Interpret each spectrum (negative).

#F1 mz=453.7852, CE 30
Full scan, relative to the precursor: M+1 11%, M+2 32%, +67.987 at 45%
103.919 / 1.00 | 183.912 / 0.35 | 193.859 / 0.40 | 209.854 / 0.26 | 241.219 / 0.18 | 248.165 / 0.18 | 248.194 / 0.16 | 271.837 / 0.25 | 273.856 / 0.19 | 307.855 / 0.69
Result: Reads as inorganic or metal-containing ion. Observed at 3020 s.

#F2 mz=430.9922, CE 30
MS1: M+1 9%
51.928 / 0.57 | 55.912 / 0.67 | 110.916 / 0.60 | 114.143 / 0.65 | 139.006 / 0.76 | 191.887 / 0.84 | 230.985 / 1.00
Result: Reads as inorganic or metal-containing ion. Observed at 3183 s.

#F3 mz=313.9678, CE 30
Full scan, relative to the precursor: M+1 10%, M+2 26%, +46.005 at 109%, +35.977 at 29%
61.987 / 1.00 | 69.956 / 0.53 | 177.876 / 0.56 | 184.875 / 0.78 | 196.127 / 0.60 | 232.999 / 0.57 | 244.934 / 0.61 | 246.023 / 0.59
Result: Reads as inorganic or metal-containing ion. Observed at 3393 s.

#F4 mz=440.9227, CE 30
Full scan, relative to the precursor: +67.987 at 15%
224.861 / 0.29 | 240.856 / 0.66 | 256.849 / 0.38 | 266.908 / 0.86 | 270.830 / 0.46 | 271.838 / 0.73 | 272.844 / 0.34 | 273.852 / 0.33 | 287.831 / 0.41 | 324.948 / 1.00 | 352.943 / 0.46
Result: Reads as inorganic or metal-containing ion. Observed at 3423 s.

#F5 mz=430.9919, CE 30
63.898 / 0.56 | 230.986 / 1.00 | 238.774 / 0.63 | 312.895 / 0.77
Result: Reads as inorganic or metal-containing ion. Observed at 3453 s.

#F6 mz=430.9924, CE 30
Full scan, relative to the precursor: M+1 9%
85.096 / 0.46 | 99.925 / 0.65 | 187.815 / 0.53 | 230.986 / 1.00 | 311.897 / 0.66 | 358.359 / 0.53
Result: Reads as inorganic or metal-containing ion. Observed at 3552 s.

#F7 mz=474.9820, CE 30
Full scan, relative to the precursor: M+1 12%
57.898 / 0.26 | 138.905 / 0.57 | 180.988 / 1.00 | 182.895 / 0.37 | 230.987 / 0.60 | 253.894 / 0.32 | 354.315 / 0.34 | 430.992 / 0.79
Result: Reads as inorganic or metal-containing ion. Observed at 3560 s.

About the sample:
Study organism: Reticulitermes speratus
Instrument: Q Exactive
Sample metadata: organism: Reticulitermes speratus; isolate: WMC_MT548; tissue: Worker midgut content
